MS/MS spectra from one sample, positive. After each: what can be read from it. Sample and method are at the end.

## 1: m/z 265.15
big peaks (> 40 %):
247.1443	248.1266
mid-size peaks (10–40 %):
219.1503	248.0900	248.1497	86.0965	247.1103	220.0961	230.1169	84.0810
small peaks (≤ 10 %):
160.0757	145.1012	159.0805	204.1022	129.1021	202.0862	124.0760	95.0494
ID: Fragments with one fitting formula: 129.1021 C6H13N2O+, 86.0965 C5H12N+, 84.0810 C5H10N+. Often a marker: 86.0965 (leucine or isoleucine immonium); isomers are possible. Observed at 3.1 min.

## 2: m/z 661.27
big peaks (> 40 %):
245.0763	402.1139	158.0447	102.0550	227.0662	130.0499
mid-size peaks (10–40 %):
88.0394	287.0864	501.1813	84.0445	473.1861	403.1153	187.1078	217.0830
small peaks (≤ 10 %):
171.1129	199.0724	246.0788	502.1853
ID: Fragments with one fitting formula: 171.1129 C8H15N2O2+, 130.0499 C5H8NO3+, 102.0550 C4H8NO2+, 88.0394 C3H6NO2+, 84.0445 C4H6NO+. Often a marker: 84.0445 (glutamate or glutamine fragment); isomers are possible. Observed at 3.1 min.

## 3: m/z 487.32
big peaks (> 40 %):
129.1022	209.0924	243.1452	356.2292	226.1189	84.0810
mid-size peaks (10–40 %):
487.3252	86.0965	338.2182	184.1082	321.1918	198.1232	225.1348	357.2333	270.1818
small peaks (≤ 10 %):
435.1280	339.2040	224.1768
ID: Fragments with one fitting formula: 129.1022 C6H13N2O+, 86.0965 C5H12N+, 84.0810 C5H10N+. Often a marker: 86.0965 (leucine or isoleucine immonium), 84.0810 (lysine or pipecolate immonium); isomers are possible. Observed at 3.2 min.

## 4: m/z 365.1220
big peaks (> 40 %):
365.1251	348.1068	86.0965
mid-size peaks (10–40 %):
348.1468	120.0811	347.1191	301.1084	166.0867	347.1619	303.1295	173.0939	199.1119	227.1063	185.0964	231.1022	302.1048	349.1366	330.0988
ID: Likely calcium adduct ion: CaC16H25N2O3S+. Estimated probability 0.52. Observed at 3.2 min.

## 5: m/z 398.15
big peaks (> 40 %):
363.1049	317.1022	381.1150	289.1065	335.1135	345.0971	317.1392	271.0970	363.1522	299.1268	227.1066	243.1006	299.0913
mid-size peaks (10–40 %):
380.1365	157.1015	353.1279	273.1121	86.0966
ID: Fragments with one fitting formula: 157.1015 C12H13+, 86.0966 C5H12N+. Often a marker: 86.0966 (leucine or isoleucine immonium); isomers are possible. Observed at 3.2 min.

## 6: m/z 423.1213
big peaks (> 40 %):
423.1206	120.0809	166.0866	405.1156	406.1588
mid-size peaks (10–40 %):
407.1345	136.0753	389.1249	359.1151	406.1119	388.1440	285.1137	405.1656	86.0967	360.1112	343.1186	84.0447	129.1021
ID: Fragments with one fitting formula: 166.0866 C9H12NO2+, 129.1021 C6H13N2O+, 120.0809 C8H10N+, 86.0967 C5H12N+, 84.0447 C4H6NO+. Often a marker: 120.0809 (phenylalanine immonium), 86.0967 (leucine or isoleucine immonium), 84.0447 (glutamate or glutamine fragment); isomers are possible. Observed at 3.2 min.

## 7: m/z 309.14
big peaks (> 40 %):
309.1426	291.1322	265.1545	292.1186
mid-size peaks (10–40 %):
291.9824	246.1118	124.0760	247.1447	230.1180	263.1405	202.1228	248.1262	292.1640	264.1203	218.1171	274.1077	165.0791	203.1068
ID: Fragments with one fitting formula: 124.0760 C7H10NO+. Observed at 3.2 min.

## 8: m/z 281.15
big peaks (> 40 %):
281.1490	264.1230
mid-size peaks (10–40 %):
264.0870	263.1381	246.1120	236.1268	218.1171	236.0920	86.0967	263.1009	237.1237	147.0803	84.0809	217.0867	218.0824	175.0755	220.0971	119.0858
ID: Fragments with one fitting formula: 119.0858 C9H11+, 86.0967 C5H12N+, 84.0809 C5H10N+. Often a marker: 86.0967 (leucine or isoleucine immonium), 84.0809 (lysine or pipecolate immonium); isomers are possible. Observed at 3.2 min.

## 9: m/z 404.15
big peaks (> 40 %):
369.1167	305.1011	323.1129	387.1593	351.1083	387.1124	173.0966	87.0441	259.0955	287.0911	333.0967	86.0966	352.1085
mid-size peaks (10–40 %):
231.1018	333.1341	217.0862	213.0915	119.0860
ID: Fragments with one fitting formula: 119.0860 C9H11+, 87.0441 C4H7O2+, 86.0966 C5H12N+. Often a marker: 86.0966 (leucine or isoleucine immonium); isomers are possible. Observed at 3.2 min.

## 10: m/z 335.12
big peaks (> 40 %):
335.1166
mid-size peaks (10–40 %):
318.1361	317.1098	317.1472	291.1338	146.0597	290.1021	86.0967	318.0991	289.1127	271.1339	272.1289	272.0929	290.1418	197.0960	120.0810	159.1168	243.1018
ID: Fragments with one fitting formula: 120.0810 C8H10N+, 86.0967 C5H12N+. Often a marker: 120.0810 (phenylalanine immonium), 86.0967 (leucine or isoleucine immonium); isomers are possible. Observed at 3.2 min.

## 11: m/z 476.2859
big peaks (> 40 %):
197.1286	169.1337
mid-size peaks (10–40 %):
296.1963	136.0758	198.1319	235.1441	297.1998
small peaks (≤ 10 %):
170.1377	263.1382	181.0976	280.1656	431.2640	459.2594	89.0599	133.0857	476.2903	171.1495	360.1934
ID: Fragments with one fitting formula: 169.1337 C9H17N2O+, 136.0758 C8H10NO+, 89.0599 C4H9O2+. Often a marker: 136.0758 (tyrosine immonium); isomers are possible. Observed at 3.2 min.

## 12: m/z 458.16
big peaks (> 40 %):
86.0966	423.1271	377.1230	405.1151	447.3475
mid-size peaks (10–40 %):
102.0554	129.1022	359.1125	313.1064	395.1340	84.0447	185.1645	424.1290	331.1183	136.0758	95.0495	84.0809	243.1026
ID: Fragments with one fitting formula: 136.0758 C8H10NO+, 129.1022 C6H13N2O+, 102.0554 C4H8NO2+, 95.0495 C6H7O+, 86.0966 C5H12N+, 84.0809 C5H10N+, 84.0447 C4H6NO+. Often a marker: 136.0758 (tyrosine immonium), 86.0966 (leucine or isoleucine immonium), 84.0809 (lysine or pipecolate immonium); isomers are possible. Observed at 3.2 min.

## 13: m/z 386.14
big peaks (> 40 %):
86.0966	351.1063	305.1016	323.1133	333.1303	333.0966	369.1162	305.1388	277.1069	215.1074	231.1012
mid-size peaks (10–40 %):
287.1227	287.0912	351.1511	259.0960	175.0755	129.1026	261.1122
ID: Likely calcium adduct ion: CaC17H29NO4Cl+. Estimated probability 0.70. Observed at 3.2 min.

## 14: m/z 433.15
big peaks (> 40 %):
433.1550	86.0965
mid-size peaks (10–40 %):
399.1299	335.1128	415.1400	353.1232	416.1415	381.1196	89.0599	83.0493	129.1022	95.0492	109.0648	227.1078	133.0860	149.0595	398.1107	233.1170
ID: Fragments with one fitting formula: 133.0860 C6H13O3+, 129.1022 C6H13N2O+, 109.0648 C7H9O+, 95.0492 C6H7O+, 89.0599 C4H9O2+, 86.0965 C5H12N+, 83.0493 C5H7O+. Often a marker: 133.0860 (polyethylene glycol unit), 89.0599 (polyethylene glycol unit), 86.0965 (leucine or isoleucine immonium); isomers are possible. Observed at 3.2 min.

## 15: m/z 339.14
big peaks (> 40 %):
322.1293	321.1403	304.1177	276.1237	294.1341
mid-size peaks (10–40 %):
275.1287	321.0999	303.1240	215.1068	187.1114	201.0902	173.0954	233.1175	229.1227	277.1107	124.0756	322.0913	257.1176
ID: Fragments with one fitting formula: 124.0756 C7H10NO+. Observed at 3.3 min.

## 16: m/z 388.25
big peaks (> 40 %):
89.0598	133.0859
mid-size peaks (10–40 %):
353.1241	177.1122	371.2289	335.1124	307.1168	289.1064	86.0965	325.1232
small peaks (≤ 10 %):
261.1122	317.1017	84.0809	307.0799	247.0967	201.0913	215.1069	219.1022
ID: Fragments with one fitting formula: 133.0859 C6H13O3+, 89.0598 C4H9O2+, 86.0965 C5H12N+, 84.0809 C5H10N+. Often a marker: 133.0859 (polyethylene glycol unit), 89.0598 (polyethylene glycol unit); isomers are possible. Observed at 3.3 min.

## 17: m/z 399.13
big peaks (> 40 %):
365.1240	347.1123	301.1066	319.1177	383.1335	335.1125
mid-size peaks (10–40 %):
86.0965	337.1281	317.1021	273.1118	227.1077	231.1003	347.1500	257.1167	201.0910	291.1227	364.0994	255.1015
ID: Reads as metal adduct ion. Estimated probability 0.73. Observed at 3.3 min.

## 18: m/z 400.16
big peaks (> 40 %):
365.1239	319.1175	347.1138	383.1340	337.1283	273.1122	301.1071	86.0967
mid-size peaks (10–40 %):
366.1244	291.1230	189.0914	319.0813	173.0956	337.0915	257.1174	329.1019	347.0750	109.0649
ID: Fragments with one fitting formula: 109.0649 C7H9O+, 86.0967 C5H12N+. Often a marker: 86.0967 (leucine or isoleucine immonium); isomers are possible. Observed at 3.3 min.

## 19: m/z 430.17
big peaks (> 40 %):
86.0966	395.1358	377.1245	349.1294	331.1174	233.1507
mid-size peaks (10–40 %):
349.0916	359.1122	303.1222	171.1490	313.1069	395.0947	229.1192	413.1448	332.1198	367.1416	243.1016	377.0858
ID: Fragments with one fitting formula: 86.0966 C5H12N+. Often a marker: 86.0966 (leucine or isoleucine immonium); isomers are possible. Observed at 3.3 min.

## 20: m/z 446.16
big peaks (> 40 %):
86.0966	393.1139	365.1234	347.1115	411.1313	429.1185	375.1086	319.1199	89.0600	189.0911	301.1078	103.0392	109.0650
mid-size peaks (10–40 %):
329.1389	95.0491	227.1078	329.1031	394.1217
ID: Fragments with one fitting formula: 109.0650 C7H9O+, 103.0392 C4H7O3+, 95.0491 C6H7O+, 89.0600 C4H9O2+, 86.0966 C5H12N+. Often a marker: 89.0600 (polyethylene glycol unit), 86.0966 (leucine or isoleucine immonium); isomers are possible. Observed at 3.3 min.

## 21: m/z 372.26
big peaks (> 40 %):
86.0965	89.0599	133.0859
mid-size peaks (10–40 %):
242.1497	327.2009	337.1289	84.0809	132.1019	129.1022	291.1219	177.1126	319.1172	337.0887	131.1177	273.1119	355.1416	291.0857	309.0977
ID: Fragments with one fitting formula: 133.0859 C6H13O3+, 132.1019 C6H14NO2+, 131.1177 C6H15N2O+, 129.1022 C6H13N2O+, 89.0599 C4H9O2+, 86.0965 C5H12N+, 84.0809 C5H10N+. Often a marker: 133.0859 (polyethylene glycol unit), 89.0599 (polyethylene glycol unit), 86.0965 (leucine or isoleucine immonium); isomers are possible. Observed at 3.3 min.

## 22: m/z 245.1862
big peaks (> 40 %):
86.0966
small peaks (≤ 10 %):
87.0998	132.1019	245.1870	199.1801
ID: Fragments with one fitting formula: 132.1019 C6H14NO2+, 86.0966 C5H12N+. Often a marker: 86.0966 (leucine or isoleucine immonium); isomers are possible. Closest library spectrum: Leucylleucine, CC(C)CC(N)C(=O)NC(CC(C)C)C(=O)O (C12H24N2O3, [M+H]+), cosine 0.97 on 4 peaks; too weak to name it. Observed at 3.3 min.

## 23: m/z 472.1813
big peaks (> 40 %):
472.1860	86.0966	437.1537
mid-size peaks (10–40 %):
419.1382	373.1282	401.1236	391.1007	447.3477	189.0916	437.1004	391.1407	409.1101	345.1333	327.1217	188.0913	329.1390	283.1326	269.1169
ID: Fragments with one fitting formula: 86.0966 C5H12N+. Often a marker: 86.0966 (leucine or isoleucine immonium); isomers are possible. Observed at 3.3 min.

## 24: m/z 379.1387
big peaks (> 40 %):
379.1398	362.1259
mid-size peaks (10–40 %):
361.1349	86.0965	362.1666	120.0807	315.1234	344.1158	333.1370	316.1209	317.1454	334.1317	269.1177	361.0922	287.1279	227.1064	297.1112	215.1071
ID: Fragments with one fitting formula: 120.0807 C8H10N+, 86.0965 C5H12N+. Often a marker: 120.0807 (phenylalanine immonium), 86.0965 (leucine or isoleucine immonium); isomers are possible. Observed at 3.3 min.

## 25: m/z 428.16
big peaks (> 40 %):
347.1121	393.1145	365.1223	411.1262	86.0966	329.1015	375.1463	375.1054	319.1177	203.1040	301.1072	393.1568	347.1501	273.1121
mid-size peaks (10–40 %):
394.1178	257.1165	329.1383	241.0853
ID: Fragments with one fitting formula: 86.0966 C5H12N+. Often a marker: 86.0966 (leucine or isoleucine immonium); isomers are possible. Observed at 3.3 min.

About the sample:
Source given for the study: environmental samples
Acquired on: Q Exactive
Preparation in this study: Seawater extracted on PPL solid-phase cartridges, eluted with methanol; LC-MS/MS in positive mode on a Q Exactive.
Extract: PPL solid-phase extraction
Material: seawater dissolved organic matter
Method: positive mode
Dataset: Marine DOM Hawaii K-Bay Survey
Keywords: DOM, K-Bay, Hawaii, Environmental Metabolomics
